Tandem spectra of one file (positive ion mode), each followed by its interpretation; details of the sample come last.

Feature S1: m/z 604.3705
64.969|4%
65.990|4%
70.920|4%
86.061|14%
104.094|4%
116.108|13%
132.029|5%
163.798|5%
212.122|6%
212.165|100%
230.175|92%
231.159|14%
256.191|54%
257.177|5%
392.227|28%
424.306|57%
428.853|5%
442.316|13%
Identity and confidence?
Best ion formula, uncertain: C30H54NO11+. Another ion of the same compound would help confirm this. (p = 0.61). Observed at 339 s.
Peak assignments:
- 256.191 C14H26NO3+
- 231.159 C12H23O4+
- 230.175 C12H24NO3+
- 212.165 C12H22NO2+
- 116.108 C6H14NO+
- 86.061 C4H8NO+

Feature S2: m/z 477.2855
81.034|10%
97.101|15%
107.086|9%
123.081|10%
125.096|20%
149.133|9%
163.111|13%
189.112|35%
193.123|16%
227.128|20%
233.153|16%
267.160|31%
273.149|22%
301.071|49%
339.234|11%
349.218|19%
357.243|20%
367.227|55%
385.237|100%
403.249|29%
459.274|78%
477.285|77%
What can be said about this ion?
The ion is C27H41O7+. Observed at 331 s.

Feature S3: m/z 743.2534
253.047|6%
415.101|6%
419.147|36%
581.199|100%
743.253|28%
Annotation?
Ion C35H44NaO16+, likely [M+Na]+ of C35H44O16; structure open. Observed at 316 s.

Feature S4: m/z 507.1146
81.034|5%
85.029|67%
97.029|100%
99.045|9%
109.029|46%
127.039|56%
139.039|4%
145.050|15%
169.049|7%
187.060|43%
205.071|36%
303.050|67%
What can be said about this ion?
Tentatively CC(=O)OC1C(Oc2c(-c3ccc(O)c(O)c3)oc3cc(O)cc(O)c3c2=O)OC(CO)C(O)C1O or a related isomer (C23H22O13, [M+H]+). Class: Flavonoids. (p = 0.52). Observed at 302 s.
Peak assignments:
- 303.050 C15H11O7+
- 205.071 C8H13O6+
- 187.060 C8H11O5+
- 169.049 C8H9O4+
- 145.050 C6H9O4+
- 127.039 C6H7O3+
- 109.029 C6H5O2+
- 99.045 C5H7O2+
- 97.029 C5H5O2+
- 85.029 C4H5O2+
- 81.034 C5H5O+

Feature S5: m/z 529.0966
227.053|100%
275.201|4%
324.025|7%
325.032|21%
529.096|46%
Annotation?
Tentatively Quercetin-3-O-glucosyl-6''-acetate, CC(=O)OCC1OC(Oc2c(-c3ccc(O)c(O)c3)oc3cc(O)cc(O)c3c2=O)C(O)C(O)C1O or a related isomer (C23H22O13, [M+Na]+). Class: Flavonoids. (p = 0.55). Observed at 302 s.
Ranked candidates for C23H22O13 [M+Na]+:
- Quercetin-3-O-glucosyl-6''-acetate, CC(=O)OCC1OC(Oc2c(-c3ccc(O)c(O)c3)oc3cc(O)cc(O)c3c2=O)C(O)C(O)C1O 55%
- none of these 45%
Peak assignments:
- 529.096 precursor
- 325.032 C15H10NaO7+
- 227.053 C8H12NaO6+

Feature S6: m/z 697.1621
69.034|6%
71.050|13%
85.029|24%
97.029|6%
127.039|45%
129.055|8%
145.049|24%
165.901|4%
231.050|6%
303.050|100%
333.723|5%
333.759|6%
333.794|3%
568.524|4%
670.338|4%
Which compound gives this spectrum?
Ion C30H33O19+, likely [M+H]+ of C30H32O19; structure open. Class: Flavonoids. (p = 0.97). Observed at 307 s.
Ranked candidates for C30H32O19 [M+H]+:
- Quercetin 3-(6''-malonylneohesperidoside), CC1OC(OC2C(Oc3c(-c4ccc(O)c(O)c4)oc4cc(O)cc(O)c4c3=O)OC(COC(=O)CC(=O)O)C(O)C2O)C(O)C(O)C1O 11%
- CC1OC(OCC2OC(Oc3c(-c4ccc(O)c(O)c4)oc4cc(O)cc(O)c4c3=O)C(O)C(OC(=O)CC(=O)O)C2O)C(O)C(O)C1O 11%
- CC1OC(OC2C(O)C(COC(=O)CC(=O)O)OC(Oc3c(-c4ccc(O)c(O)c4)oc4cc(O)cc(O)c4c3=O)C2O)C(O)C(O)C1O (in silico) 4%
- CC1OC(Oc2c(-c3ccc(O)c(O)c3)oc3cc(O)cc(O)c3c2=O)C(O)C(O)C1OC1OC(COC(=O)CC(=O)O)C(O)C(O)C1O (in silico) 4%
- none of these 70%
Peak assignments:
- 145.049 C6H9O4+
- 129.055 C6H9O3+
- 127.039 C6H7O3+
- 97.029 C5H5O2+
- 85.029 C4H5O2+
- 71.050 C4H7O+
- 69.034 C4H5O+

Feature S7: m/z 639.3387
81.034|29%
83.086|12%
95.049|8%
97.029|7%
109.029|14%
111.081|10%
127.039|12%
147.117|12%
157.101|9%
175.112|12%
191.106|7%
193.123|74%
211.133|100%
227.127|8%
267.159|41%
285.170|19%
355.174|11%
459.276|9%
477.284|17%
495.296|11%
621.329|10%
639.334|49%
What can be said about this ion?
Losses from the precursor: H2O to 621.329. Fragments with one fitting formula: 157.101 C12H13+, 147.117 C11H15+, 111.081 C7H11O+, 109.029 C6H5O2+, 97.029 C5H5O2+, 95.049 C6H7O+, 83.086 C6H11+, 81.034 C5H5O+. Candidate ion formulas, none certain: C34H47N4O8+ (100% of fragment height). Observed at 329 s.

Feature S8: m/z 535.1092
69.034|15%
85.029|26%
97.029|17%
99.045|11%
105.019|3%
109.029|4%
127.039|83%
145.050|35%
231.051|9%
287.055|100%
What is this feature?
The ion is C24H23O14+. (p = 1.00). Observed at 301 s.
Peak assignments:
- 231.051 C9H11O7+
- 145.050 C6H9O4+
- 127.039 C6H7O3+
- 109.029 C6H5O2+
- 99.045 C5H7O2+
- 97.029 C5H5O2+
- 85.029 C4H5O2+
- 69.034 C4H5O+

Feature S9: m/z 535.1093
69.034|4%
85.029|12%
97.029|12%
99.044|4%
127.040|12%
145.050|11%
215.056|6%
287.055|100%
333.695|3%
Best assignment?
The ion is C24H23O14+. Observed at 311 s.

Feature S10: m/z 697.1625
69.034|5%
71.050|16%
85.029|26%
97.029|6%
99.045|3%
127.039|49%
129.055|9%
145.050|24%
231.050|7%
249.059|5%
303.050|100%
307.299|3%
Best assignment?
The ion is C30H33O19+. Class: Flavonoids. (p = 1.00). Observed at 304 s.
Peak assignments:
- 231.050 C9H11O7+
- 145.050 C6H9O4+
- 129.055 C6H9O3+
- 127.039 C6H7O3+
- 97.029 C5H5O2+
- 85.029 C4H5O2+
- 71.050 C4H7O+
- 69.034 C4H5O+

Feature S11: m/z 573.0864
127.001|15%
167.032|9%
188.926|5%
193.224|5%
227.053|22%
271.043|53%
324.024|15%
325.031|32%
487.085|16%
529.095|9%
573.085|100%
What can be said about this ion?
Tentatively Quercetin 3-O-malonylglucoside, O=C(O)CC(=O)OCC1OC(Oc2c(-c3ccc(O)c(O)c3)oc3cc(O)cc(O)c3c2=O)C(O)C(O)C1O or a related isomer (C24H22O15, [M+Na]+). Class: Flavonoids. (p = 0.54). Observed at 302 s.
Ranked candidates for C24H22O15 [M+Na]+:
- Quercetin 3-O-malonylglucoside, O=C(O)CC(=O)OCC1OC(Oc2c(-c3ccc(O)c(O)c3)oc3cc(O)cc(O)c3c2=O)C(O)C(O)C1O 54%
- O=C(O)CC(=O)OC1C(O)C(CO)OC(Oc2c(-c3ccc(O)c(O)c3)oc3cc(O)cc(O)c3c2=O)C1O 7%
- O=C(O)CC(=O)OC1C(Oc2c(-c3ccc(O)c(O)c3)oc3cc(O)cc(O)c3c2=O)OC(CO)C(O)C1O 5%
- none of these 34%
Peak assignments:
- 573.085 precursor
- 487.085 C21H20NaO12+
- 271.043 C9H12NaO8+
- 227.053 C8H12NaO6+
- 167.032 C6H8NaO4+
- 127.001 C3H4NaO4+

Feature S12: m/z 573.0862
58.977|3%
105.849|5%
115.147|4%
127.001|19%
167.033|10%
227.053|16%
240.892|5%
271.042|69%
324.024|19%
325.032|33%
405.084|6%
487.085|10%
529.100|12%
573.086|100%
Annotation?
Tentatively Quercetin 3-O-malonylglucoside, O=C(O)CC(=O)OCC1OC(Oc2c(-c3ccc(O)c(O)c3)oc3cc(O)cc(O)c3c2=O)C(O)C(O)C1O or a related isomer (C24H22O15, [M+Na]+). Class: Flavonoids. (p = 0.54). Observed at 301 s.
Ranked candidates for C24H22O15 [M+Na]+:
- Quercetin 3-O-malonylglucoside, O=C(O)CC(=O)OCC1OC(Oc2c(-c3ccc(O)c(O)c3)oc3cc(O)cc(O)c3c2=O)C(O)C(O)C1O 54%
- O=C(O)CC(=O)OC1C(O)C(CO)OC(Oc2c(-c3ccc(O)c(O)c3)oc3cc(O)cc(O)c3c2=O)C1O 7%
- O=C(O)CC(=O)OC1C(Oc2c(-c3ccc(O)c(O)c3)oc3cc(O)cc(O)c3c2=O)OC(CO)C(O)C1O 5%
- none of these 34%
Peak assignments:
- 573.086 precursor
- 529.100 C23H22NaO13+
- 405.084 C19H17O10+
- 325.032 C15H10NaO7+
- 324.024 C15H9NaO7+•
- 227.053 C8H12NaO6+
- 167.033 C6H8NaO4+
- 127.001 C3H4NaO4+

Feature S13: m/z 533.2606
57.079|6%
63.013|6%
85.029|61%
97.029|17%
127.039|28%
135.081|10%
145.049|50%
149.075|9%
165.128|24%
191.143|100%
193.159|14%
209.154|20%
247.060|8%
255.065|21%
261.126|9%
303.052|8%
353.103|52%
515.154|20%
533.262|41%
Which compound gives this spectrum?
Best ion formula, uncertain: C25H41O12+. (p = 0.80). Observed at 322 s.
Ranked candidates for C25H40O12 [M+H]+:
- CC(=O)C=CC1=C(C)CC(OC2OC(COC3OC(CO)C(O)C(O)C3O)C(O)C(O)C2O)CC1(C)C 11%
- none of these 89%
Peak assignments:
- 533.262 precursor
- 255.065 C15H11O4+
- 247.060 C13H11O5+
- 209.154 C13H21O2+
- 193.159 C13H21O+
- 191.143 C13H19O+
- 165.128 C11H17O+
- 145.049 C6H9O4+
- 135.081 C9H11O+
- 127.039 C6H7O3+
- 97.029 C5H5O2+
- 85.029 C4H5O2+

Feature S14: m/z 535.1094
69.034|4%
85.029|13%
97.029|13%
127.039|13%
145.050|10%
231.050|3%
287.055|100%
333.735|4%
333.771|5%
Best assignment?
The ion is C24H23O14+. Observed at 313 s.

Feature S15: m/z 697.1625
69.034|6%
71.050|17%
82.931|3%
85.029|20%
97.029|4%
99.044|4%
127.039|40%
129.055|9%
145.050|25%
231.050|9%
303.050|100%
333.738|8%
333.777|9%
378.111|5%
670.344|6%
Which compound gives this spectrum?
Ion C30H33O19+, likely [M+H]+ of C30H32O19; structure open. Class: Flavonoids. (p = 0.97). Observed at 314 s.
Ranked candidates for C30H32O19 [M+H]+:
- Quercetin 3-(6''-malonylneohesperidoside), CC1OC(OC2C(Oc3c(-c4ccc(O)c(O)c4)oc4cc(O)cc(O)c4c3=O)OC(COC(=O)CC(=O)O)C(O)C2O)C(O)C(O)C1O 11%
- CC1OC(OCC2OC(Oc3c(-c4ccc(O)c(O)c4)oc4cc(O)cc(O)c4c3=O)C(O)C(OC(=O)CC(=O)O)C2O)C(O)C(O)C1O 11%
- CC1OC(OC2C(O)C(COC(=O)CC(=O)O)OC(Oc3c(-c4ccc(O)c(O)c4)oc4cc(O)cc(O)c4c3=O)C2O)C(O)C(O)C1O (in silico) 4%
- CC1OC(Oc2c(-c3ccc(O)c(O)c3)oc3cc(O)cc(O)c3c2=O)C(O)C(O)C1OC1OC(COC(=O)CC(=O)O)C(O)C(O)C1O (in silico) 4%
- none of these 70%
Peak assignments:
- 145.050 C6H9O4+
- 129.055 C6H9O3+
- 127.039 C6H7O3+
- 97.029 C5H5O2+
- 85.029 C4H5O2+
- 71.050 C4H7O+
- 69.034 C4H5O+

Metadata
Source: Hypericum perforatum
Instrument: Orbitrap Fusion
This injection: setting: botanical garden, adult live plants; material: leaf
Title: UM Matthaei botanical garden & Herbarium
